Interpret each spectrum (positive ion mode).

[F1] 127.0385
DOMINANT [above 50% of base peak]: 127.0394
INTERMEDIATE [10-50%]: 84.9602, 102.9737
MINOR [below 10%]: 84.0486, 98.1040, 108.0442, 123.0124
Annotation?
Likely inorganic or metal-containing ion. Estimated probability 0.80. tR 1.7 min.

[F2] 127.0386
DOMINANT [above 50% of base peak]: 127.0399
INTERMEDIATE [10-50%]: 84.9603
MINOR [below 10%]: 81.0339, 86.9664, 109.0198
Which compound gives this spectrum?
Neutral losses: CH2O2 to 81.0339. Best ion formula, uncertain: C6H7O3+. tR 1.3 min.

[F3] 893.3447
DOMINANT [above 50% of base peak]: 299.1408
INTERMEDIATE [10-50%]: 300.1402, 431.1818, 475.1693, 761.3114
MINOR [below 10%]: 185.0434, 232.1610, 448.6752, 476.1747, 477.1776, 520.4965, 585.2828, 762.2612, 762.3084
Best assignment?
Likely formula C44H52N4O16 ([M+H]+, ion C44H53N4O16+). Estimated probability 0.75. tR 4.3 min.
Possible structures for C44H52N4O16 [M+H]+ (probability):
- C=CC1=C(C)C(=Cc2c(C)c(CCC(=O)O)c(Cc3[nH]c(C=C4NC(=O)C(C)=C4C=C)c(C)c3CCC(=O)OC3OCC(O)C(O)C3O)n2C2OC(C(=O)O)C(O)C(O)C2O)NC1=O (in silico) (0.04)
- C=CC1=C(C)C(=Cc2[nH]c(Cc3[nH]c(C=C4NC(=O)C(C)=C4C=C)c(C)c3CCC(=O)OC3OCC(O)C(O)C3O)c(CCC(=O)OC3OC(C(=O)O)C(O)C(O)C3O)c2C)NC1=O (in silico) (0.03)
- C=CC1=C(C)C(=Cc2c(C)c(CCC(=O)O)c(Cc3[nH]c(C=C4NC(=O)C(C)=C4C=C)c(C)c3CCC(=O)OC3OC(C(=O)O)C(O)C(O)C3O)n2C2OC(CO)C(O)C2O)NC1=O (in silico) (0.03)
- not listed (0.90)

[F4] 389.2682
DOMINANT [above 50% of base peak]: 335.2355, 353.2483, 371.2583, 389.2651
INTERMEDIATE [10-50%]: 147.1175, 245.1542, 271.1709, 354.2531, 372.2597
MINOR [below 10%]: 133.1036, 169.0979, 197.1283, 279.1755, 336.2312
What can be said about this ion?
Neutral losses: H2O to 371.2583, 2 H2O to 353.2483, 3 H2O to 335.2355. Small ions: 147.1175 C11H15+. tR 4.2 min.

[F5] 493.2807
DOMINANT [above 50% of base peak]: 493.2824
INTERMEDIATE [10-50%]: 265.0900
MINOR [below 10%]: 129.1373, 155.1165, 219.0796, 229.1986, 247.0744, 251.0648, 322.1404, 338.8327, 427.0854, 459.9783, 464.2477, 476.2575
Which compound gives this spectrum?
The ion is C28H37N4O4+. A better scan would help confirm this. tR 2.5 min.

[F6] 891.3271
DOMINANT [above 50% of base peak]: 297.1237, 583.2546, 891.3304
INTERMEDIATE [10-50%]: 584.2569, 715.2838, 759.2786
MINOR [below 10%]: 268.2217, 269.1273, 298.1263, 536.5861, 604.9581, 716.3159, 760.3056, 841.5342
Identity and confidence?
Fragments: 759.2786 C36H48NaO16+, 297.1237 C20H18NaO+. Best ion formula, uncertain: C41H56NaO20+. Estimated probability 0.53. tR 4.0 min.

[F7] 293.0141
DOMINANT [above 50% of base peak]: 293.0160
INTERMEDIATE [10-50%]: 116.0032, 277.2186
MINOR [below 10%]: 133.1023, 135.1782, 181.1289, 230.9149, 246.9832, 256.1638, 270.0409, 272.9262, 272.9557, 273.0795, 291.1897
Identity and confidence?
Best ion formula, uncertain: C9H10N4NaO2S2+. A better scan would help confirm this. tR 2.2 min.

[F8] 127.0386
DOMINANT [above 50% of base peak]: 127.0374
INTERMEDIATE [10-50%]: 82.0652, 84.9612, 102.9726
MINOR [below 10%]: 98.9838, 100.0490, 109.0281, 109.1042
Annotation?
Neutral losses: H2O to 109.0281. tR 0.6 min.

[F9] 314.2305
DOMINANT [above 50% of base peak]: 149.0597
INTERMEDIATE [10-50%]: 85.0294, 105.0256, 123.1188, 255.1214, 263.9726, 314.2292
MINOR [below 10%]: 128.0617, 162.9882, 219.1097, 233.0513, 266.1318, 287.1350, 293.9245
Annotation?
The ion is C17H32NO4+. A better scan would help confirm this. Estimated probability 0.94. tR 4.1 min.

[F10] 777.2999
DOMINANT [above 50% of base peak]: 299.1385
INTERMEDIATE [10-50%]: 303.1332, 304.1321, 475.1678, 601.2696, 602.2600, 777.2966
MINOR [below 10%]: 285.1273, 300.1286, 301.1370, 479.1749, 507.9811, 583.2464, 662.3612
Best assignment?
Neutral losses: C6H8O6 to 601.2696. Best ion formula, uncertain: C39H45N4O13+. Likely class: Tetrapyrroles and derivatives. Estimated probability 0.53. tR 4.2 min.

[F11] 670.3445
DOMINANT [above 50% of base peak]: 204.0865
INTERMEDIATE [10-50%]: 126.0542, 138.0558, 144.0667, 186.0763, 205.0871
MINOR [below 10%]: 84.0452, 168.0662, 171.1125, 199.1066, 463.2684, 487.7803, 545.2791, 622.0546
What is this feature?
Best ion formula, uncertain: C33H52NO13+. Estimated probability 0.55. tR 2.7 min.

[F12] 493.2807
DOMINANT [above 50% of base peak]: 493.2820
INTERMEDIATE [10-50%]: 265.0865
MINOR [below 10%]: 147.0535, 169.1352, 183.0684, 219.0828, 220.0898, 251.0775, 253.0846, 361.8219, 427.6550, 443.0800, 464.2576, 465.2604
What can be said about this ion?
[M+H]+ of C28H36N4O4; a weak lead is O=C1C2c3cc(ccc3OC2c2ccc(O)cc2)C2CC(O)=NCCCN1CCCCNCCCN2 or something close to it. A better scan would help confirm this. Estimated probability 0.51. tR 2.5 min.
Possible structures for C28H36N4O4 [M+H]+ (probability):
- O=C1C2c3cc(ccc3OC2c2ccc(O)cc2)C2CC(O)=NCCCN1CCCCNCCCN2 (0.30)
- O=C1CC2NCCCCNCCCN(CCCN1)C(=O)C1c3cc2ccc3OC1c1ccc(O)cc1 (0.07)
- O=C1CC2NCCCNCCCCN(CCCN1)C(=O)C=Cc1ccc(O)c(c1)Oc1ccc2cc1 (0.06)
- O=C1CC2NCCCNCCCCN(CCCN1)C(=O)C1c3c(cccc32)OC1c1ccc(O)cc1 (0.05)
- not listed (0.52)

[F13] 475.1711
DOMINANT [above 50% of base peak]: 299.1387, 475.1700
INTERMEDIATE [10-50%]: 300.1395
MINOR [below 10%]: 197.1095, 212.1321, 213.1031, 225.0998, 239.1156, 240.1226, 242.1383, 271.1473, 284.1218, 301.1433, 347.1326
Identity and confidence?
Neutral losses: C6H8O6 to 299.1387. Ranked ion formulas (unconfirmed): C23H27N2O9+ 0.18. tR 3.4 min.

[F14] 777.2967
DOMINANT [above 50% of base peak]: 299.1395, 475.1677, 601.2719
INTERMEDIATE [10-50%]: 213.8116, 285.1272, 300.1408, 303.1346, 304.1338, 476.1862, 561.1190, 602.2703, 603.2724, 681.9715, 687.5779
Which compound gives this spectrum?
Likely formula C39H44N4O13 ([M+H]+, ion C39H45N4O13+). Likely class: Tetrapyrroles and derivatives. A better scan would help confirm this. Estimated probability 0.72. tR 4.2 min.

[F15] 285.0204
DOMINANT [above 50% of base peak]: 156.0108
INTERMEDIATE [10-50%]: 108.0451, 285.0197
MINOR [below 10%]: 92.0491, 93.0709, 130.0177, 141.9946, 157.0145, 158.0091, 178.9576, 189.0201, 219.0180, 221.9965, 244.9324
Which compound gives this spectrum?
Assigned ions: 156.0108 C6H6NO2S+, 108.0451 C6H6NO+, 92.0491 C6H6N+. [M+H]+ of C10H9ClN4O2S, probably Sulfachloropyridazine, Nc1ccc(S(=O)(=O)Nc2ccc(Cl)nn2)cc1. Likely class: Benzene and substituted derivatives. Estimated probability 0.88. tR 2.6 min.
Possible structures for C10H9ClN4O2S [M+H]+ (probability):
- Sulfachloropyridazine, Nc1ccc(S(=O)(=O)Nc2ccc(Cl)nn2)cc1 (0.88)
- Sulfaclozine, Nc1ccc(S(=O)(=O)Nc2cncc(Cl)n2)cc1 (0.04)
- not listed (0.08)

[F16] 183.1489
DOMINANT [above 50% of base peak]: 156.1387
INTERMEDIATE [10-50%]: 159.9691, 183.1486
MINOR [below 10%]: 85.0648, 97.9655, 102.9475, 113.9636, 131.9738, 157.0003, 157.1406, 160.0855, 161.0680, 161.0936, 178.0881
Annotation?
Neutral losses: HCN to 156.1387. Likely formula C10H18N2O ([M+H]+, ion C10H19N2O+). A better scan would help confirm this. Estimated probability 0.86. tR 3.0 min.

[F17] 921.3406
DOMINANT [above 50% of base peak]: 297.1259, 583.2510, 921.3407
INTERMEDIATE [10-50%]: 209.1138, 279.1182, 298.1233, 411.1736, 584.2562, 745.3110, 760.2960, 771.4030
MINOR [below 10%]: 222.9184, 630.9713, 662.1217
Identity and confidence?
Neutral losses: C6H8O6 to 745.3110. Best ion formula, uncertain: C42H58NaO21+. A better scan would help confirm this. Estimated probability 0.74. tR 3.9 min.

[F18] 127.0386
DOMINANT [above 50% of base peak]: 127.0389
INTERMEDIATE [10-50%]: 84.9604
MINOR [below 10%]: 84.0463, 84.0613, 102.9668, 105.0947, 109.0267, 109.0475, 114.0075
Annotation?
Best ion formula, uncertain: C6H7O3+. This spectrum alone may not be enough to confirm it. tR 1.8 min.

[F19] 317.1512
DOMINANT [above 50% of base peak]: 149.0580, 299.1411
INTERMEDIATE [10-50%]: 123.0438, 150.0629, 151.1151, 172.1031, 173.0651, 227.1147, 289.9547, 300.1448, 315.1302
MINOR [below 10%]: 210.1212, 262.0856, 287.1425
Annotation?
Neutral losses: H2O to 299.1411. Likely formula C17H20N2O4 ([M+H]+, ion C17H21N2O4+). A better scan would help confirm this. Estimated probability 0.84. tR 3.8 min.

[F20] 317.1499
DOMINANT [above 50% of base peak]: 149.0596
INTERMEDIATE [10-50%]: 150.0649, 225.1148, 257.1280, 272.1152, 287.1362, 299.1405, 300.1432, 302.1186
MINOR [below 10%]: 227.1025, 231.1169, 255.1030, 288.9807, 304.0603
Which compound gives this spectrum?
Neutral losses: H2O to 299.1405, C2H4O2 to 257.1280. Likely formula C17H20N2O4 ([M+H]+, ion C17H21N2O4+). Estimated probability 0.84. tR 3.7 min.

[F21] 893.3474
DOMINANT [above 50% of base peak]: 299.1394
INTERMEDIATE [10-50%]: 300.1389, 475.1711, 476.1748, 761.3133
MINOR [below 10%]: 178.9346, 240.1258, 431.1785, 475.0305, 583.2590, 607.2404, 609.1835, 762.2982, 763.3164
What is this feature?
Likely formula C44H52N4O16 ([M+H]+, ion C44H53N4O16+). Estimated probability 0.75. tR 4.3 min.
Possible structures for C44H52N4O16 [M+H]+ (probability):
- C=CC1=C(C)C(=Cc2c(C)c(CCC(=O)O)c(Cc3[nH]c(C=C4NC(=O)C(C)=C4C=C)c(C)c3CCC(=O)OC3OCC(O)C(O)C3O)n2C2OC(C(=O)O)C(O)C(O)C2O)NC1=O (in silico) (0.04)
- C=CC1=C(C)C(=Cc2[nH]c(Cc3[nH]c(C=C4NC(=O)C(C)=C4C=C)c(C)c3CCC(=O)OC3OCC(O)C(O)C3O)c(CCC(=O)OC3OC(C(=O)O)C(O)C(O)C3O)c2C)NC1=O (in silico) (0.03)
- C=CC1=C(C)C(=Cc2c(C)c(CCC(=O)O)c(Cc3[nH]c(C=C4NC(=O)C(C)=C4C=C)c(C)c3CCC(=O)OC3OC(C(=O)O)C(O)C(O)C3O)n2C2OC(CO)C(O)C2O)NC1=O (in silico) (0.03)
- not listed (0.90)

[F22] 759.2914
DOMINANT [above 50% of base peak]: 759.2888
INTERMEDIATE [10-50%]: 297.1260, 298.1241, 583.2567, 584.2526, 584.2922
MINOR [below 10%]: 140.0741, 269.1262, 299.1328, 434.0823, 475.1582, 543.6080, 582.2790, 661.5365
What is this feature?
Neutral losses: C6H8O6 to 583.2567. Likely formula C39H42N4O12 ([M+H]+, ion C39H43N4O12+). Likely class: Tetrapyrroles and derivatives. A better scan would help confirm this. Estimated probability 0.75. tR 4.3 min.

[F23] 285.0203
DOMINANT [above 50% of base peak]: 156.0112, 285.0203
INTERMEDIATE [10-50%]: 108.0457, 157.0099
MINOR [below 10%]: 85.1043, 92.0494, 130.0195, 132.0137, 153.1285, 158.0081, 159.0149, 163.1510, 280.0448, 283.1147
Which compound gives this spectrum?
Tentatively Sulfachloropyridazine, Nc1ccc(S(=O)(=O)Nc2ccc(Cl)nn2)cc1 (C10H9ClN4O2S, [M+H]+). Likely class: Benzene and substituted derivatives. A better scan would help confirm this. Estimated probability 0.53. tR 2.6 min.
Possible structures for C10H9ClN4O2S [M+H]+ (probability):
- Sulfachloropyridazine, Nc1ccc(S(=O)(=O)Nc2ccc(Cl)nn2)cc1 (0.53)
- Sulfaclozine, Nc1ccc(S(=O)(=O)Nc2cncc(Cl)n2)cc1 (0.32)
- sulfachlorpyrazine, Nc1ccc(S(=O)(=O)Nc2cnc(Cl)cn2)cc1 (0.03)
- not listed (0.12)

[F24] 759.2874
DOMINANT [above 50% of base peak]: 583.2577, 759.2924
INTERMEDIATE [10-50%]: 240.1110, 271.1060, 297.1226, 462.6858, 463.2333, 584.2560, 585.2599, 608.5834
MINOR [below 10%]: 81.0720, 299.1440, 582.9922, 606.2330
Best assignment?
Neutral losses: C6H8O6 to 583.2577. Likely formula C39H42N4O12 ([M+H]+, ion C39H43N4O12+). Likely class: Tetrapyrroles and derivatives. A better scan would help confirm this. Estimated probability 0.78. tR 4.3 min.

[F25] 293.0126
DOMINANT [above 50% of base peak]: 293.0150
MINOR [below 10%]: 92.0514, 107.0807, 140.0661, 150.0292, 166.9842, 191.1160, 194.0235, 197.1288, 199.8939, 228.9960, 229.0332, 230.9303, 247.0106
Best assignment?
Best ion formula, uncertain: C9H10N4NaO2S2+. A better scan would help confirm this. tR 2.3 min.

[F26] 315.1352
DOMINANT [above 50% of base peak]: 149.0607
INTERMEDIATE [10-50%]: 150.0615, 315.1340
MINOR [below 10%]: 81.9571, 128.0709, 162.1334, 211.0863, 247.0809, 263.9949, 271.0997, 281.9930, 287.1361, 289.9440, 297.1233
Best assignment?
Likely formula C17H18N2O4 ([M+H]+, ion C17H19N2O4+). Estimated probability 0.83. tR 3.4 min.

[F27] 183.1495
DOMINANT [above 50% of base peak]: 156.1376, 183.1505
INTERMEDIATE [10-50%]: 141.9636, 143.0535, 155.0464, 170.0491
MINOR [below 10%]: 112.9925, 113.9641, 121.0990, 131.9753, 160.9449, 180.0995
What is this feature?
Neutral losses: HCN to 156.1376. Likely formula C10H18N2O ([M+H]+, ion C10H19N2O+). A better scan would help confirm this. Estimated probability 0.88. tR 3.0 min.

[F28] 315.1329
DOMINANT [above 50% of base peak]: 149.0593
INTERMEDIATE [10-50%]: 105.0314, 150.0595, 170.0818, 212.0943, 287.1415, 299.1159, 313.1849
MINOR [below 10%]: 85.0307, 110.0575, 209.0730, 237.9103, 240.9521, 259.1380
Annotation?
Likely formula C17H18N2O4 ([M+H]+, ion C17H19N2O4+). A better scan would help confirm this. Estimated probability 0.85. tR 4.0 min.

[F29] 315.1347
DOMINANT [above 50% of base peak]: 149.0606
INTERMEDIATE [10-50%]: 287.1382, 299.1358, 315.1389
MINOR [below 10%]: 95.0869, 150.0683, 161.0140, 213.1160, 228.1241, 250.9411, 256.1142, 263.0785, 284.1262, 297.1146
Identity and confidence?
Neutral losses: CO to 287.1382. Likely formula C17H18N2O4 ([M+H]+, ion C17H19N2O4+). Estimated probability 0.79. tR 3.9 min.

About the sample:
Sample origin: Homo sapiens
MS platform: impact
Study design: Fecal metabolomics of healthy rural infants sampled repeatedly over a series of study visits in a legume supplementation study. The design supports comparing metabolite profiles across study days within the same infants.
This injection: clinical group: healthy; time: day 0; method: C18 reverse phase, ESI positive, Maxis Impact HD; extract: ethanol-water (9:1); material: feces
Dataset: Malawi Legume Study
Tags: Stool, metabolomics
